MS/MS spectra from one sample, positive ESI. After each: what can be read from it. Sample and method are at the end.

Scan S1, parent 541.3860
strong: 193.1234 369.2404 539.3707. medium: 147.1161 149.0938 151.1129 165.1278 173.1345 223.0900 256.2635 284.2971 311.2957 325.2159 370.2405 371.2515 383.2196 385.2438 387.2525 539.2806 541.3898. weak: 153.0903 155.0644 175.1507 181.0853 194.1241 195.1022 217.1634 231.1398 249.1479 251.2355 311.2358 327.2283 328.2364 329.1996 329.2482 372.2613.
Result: Composition C32H54NaO5+; not identified further. This ion alone may not settle the call. Observed at 5.8 min.

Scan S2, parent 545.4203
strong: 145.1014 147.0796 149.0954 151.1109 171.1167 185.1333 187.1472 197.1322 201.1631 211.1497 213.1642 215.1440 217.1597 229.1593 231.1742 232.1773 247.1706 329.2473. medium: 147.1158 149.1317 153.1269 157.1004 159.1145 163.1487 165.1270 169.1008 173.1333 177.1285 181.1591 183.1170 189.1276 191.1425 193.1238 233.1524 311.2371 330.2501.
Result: Ion formula probably C34H57O5+. Estimated probability 0.87. Observed at 5.9 min.
Peak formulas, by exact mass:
  329.2473 C22H33O2+
  311.2371 C22H31O+
  233.1524 C15H21O2+
  231.1742 C16H23O+
  213.1642 C16H21+
  201.1631 C15H21+
  197.1322 C15H17+
  191.1425 C13H19O+
  189.1276 C13H17O+
  187.1472 C14H19+
  183.1170 C14H15+
  181.1591 C12H21O+
  171.1167 C13H15+
  169.1008 C13H13+
  165.1270 C11H17O+
  163.1487 C12H19+
  157.1004 C12H13+
  153.1269 C10H17O+
  151.1109 C10H15O+
  149.1317 C11H17+
  149.0954 C10H13O+
  147.0796 C10H11O+

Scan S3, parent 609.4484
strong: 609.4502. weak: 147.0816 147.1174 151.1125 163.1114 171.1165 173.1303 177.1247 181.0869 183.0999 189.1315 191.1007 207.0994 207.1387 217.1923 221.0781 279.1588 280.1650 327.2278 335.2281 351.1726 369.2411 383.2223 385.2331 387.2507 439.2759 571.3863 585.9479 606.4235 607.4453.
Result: Composition C37H62NaO5+; not identified further. This ion alone may not settle the call. Observed at 6.2 min.

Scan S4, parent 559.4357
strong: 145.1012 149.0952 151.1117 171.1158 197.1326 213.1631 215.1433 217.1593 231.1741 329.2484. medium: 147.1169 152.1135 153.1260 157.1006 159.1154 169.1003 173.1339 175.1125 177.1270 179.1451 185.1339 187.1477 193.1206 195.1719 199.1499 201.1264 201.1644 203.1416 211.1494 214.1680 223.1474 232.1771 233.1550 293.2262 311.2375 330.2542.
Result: Ion formula probably C35H59O5+. Observed at 6.1 min.
Peak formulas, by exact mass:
  293.2262 C22H29+
  231.1741 C16H23O+
  223.1474 C17H19+
  215.1433 C15H19O+
  213.1631 C16H21+
  201.1264 C14H17O+
  197.1326 C15H17+
  187.1477 C14H19+
  177.1270 C12H17O+
  171.1158 C13H15+
  169.1003 C13H13+
  157.1006 C12H13+
  151.1117 C10H15O+
  149.0952 C10H13O+

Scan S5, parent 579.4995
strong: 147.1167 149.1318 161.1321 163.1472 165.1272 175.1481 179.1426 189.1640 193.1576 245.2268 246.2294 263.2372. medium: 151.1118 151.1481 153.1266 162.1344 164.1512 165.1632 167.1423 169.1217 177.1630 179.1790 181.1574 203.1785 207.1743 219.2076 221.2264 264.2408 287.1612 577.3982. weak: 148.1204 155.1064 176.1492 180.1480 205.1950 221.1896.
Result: Tentatively CCCCCCC(O)CC=CCCCCCCCC(=O)OC(CC=CCCCCCCCC(=O)O)CCCCCC or a related isomer (C36H66O5, [M+H]+). Estimated probability 0.52. Observed at 6.3 min.
Peak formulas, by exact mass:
  263.2372 C18H31O+
  245.2268 C18H29+
  221.2264 C16H29+
  207.1743 C14H23O+
  205.1950 C15H25+
  203.1785 C15H23+
  193.1576 C13H21O+
  189.1640 C14H21+
  181.1574 C12H21O+
  179.1790 C13H23+
  179.1426 C12H19O+
  177.1630 C13H21+
  175.1481 C13H19+
  169.1217 C10H17O2+
  167.1423 C11H19O+
  165.1632 C12H21+
  165.1272 C11H17O+
  163.1472 C12H19+
  161.1321 C12H17+
  155.1064 C9H15O2+
  153.1266 C10H17O+
  151.1481 C11H19+
  151.1118 C10H15O+
  149.1318 C11H17+
Chance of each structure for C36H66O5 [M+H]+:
  CCCCCCC(O)CC=CCCCCCCCC(=O)OC(CC=CCCCCCCCC(=O)O)CCCCCC (0.10)
  CCCCCCC(CC=CCCCCCCCC(=O)O)OC(CC=CCCCCCCCC(=O)O)CCCCCC (0.07)
  CCCCCC=CCC(CCCCCCCCC(=O)O)OC(CC=CCCCCC)CCCCCCCCC(=O)O (0.05)
  10-[(Z)-10-hydroxyoctadec-12-enoyl]oxyoctadec-12-enoic acid, CCCCCC=CCC(O)CCCCCCCCC(=O)OC(CC=CCCCCC)CCCCCCCCC(=O)O (0.04)
  CCCCCC=CCCC(CCCCCCCC(=O)O)OC(CCC=CCCCCC)CCCCCCCC(=O)O (0.03)
  other (0.71)

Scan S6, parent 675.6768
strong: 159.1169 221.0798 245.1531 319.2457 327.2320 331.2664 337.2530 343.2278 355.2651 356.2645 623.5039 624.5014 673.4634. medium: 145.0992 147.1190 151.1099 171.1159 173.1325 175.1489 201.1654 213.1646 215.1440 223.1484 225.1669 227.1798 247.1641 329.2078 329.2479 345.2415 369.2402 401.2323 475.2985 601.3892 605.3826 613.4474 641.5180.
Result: Composition C44H87N2O2+; not identified further. A better scan would help confirm this. Observed at 5.8 min.

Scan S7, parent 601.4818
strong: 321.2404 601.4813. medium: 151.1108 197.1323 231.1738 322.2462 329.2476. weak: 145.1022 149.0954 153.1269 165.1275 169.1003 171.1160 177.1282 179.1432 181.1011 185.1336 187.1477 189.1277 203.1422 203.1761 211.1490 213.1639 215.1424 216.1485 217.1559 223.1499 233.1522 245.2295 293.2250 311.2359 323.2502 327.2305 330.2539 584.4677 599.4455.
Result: Ion formula probably C36H66NaO5+. A better scan would help confirm this. Observed at 6.3 min.

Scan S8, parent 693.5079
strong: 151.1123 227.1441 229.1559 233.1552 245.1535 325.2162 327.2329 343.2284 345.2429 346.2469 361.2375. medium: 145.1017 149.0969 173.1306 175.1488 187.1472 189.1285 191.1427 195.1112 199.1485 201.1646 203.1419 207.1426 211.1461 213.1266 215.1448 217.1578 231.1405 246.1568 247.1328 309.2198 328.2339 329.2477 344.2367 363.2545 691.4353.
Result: Ion formula probably C42H70NaO6+. A better scan would help confirm this. Observed at 6.0 min.

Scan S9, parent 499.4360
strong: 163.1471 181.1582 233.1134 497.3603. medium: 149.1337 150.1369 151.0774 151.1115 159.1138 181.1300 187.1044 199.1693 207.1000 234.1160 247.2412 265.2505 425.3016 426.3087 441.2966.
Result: Ion formula probably C30H59O5+. Observed at 5.9 min.

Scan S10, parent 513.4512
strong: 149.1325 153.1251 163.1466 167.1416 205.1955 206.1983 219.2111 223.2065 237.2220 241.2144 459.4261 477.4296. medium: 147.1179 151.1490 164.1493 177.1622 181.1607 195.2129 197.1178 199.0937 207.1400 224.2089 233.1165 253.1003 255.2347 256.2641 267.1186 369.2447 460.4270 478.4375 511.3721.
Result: Ion formula probably C31H61O5+. A better scan would help confirm this. Observed at 6.3 min.

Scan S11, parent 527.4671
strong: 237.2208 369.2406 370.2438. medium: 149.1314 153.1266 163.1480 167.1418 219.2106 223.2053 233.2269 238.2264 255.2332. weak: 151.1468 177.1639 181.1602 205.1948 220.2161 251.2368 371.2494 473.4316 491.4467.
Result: Ion formula probably C32H63O5+. Much of the strong signal is not assigned to this ion. Observed at 6.5 min.

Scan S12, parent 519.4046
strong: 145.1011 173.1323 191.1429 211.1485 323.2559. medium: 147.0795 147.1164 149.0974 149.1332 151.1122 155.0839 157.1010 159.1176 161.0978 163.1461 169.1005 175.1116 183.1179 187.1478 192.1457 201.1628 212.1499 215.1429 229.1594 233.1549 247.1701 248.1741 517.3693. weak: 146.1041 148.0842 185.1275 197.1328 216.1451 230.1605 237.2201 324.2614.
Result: Ion C32H55O5+, likely [M+H]+ of C32H54O5; structure open. Estimated probability 0.83. Observed at 5.9 min.
Peak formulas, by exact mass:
  215.1429 C15H19O+
  211.1485 C16H19+
  201.1628 C15H21+
  197.1328 C15H17+
  191.1429 C13H19O+
  187.1478 C14H19+
  175.1116 C12H15O+
  173.1323 C13H17+
  169.1005 C13H13+
  157.1010 C12H13+
  151.1122 C10H15O+
  149.1332 C11H17+
  147.0795 C10H11O+

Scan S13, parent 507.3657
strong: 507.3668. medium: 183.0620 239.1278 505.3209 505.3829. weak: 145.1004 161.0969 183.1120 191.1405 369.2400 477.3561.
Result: Ion formula probably C28H52NaO6+. Estimated probability 0.58. Observed at 5.8 min.
Peak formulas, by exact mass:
  507.3668 precursor
  239.1278 C13H19O4+
  191.1405 C11H20NaO+
  183.0620 C7H12NaO4+

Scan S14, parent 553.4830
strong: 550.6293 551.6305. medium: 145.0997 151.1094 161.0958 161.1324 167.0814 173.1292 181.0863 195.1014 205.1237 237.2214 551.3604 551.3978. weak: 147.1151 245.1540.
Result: Ion formula probably C34H65O5+. A better scan would help confirm this. Much of the strong signal is not assigned to this ion. Observed at 6.3 min.

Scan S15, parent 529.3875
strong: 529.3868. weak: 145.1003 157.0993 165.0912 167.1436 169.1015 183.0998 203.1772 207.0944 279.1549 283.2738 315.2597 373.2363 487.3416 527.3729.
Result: Ion formula probably C31H54NaO5+. This ion alone may not settle the call. Observed at 6.1 min.

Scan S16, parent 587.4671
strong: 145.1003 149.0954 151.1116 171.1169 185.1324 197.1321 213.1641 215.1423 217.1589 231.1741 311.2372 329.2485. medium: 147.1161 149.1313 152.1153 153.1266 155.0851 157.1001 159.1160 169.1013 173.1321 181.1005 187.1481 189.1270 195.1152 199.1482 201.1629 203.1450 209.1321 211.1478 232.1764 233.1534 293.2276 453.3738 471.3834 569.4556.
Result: Ion formula probably C37H63O5+. Estimated probability 0.83. Observed at 6.2 min.
Peak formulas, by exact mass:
  569.4556 C37H61O4+ loss of H2O
  471.3834 C31H51O3+
  311.2372 C22H31O+
  233.1534 C15H21O2+
  231.1741 C16H23O+
  217.1589 C15H21O+
  215.1423 C15H19O+
  213.1641 C16H21+
  211.1478 C16H19+
  209.1321 C16H17+
  201.1629 C15H21+
  199.1482 C15H19+
  197.1321 C15H17+
  189.1270 C13H17O+
  187.1481 C14H19+
  185.1324 C14H17+
  181.1005 C14H13+
  173.1321 C13H17+
  171.1169 C13H15+
  169.1013 C13H13+
  159.1160 C12H15+
  157.1001 C12H13+
  155.0851 C12H11+
  153.1266 C10H17O+
  151.1116 C10H15O+
  149.1313 C11H17+
  149.0954 C10H13O+

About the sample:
Instrument: maXis
Preparation in this study: Chemically synthesized acyl ester mixtures; LC-MS/MS on Bruker maXis HD Q-ToF, Kinetex polar C18 column, water/acetonitrile with 0.1% formic acid gradient, positive mode.
Run details: run type: standard; method: LC-MS/MS, maXis Q-ToF, positive mode; material: synthetic acyl ester mixture with fatty acid C22:4
Project: Synthetic mixtures of acyl esters
Repository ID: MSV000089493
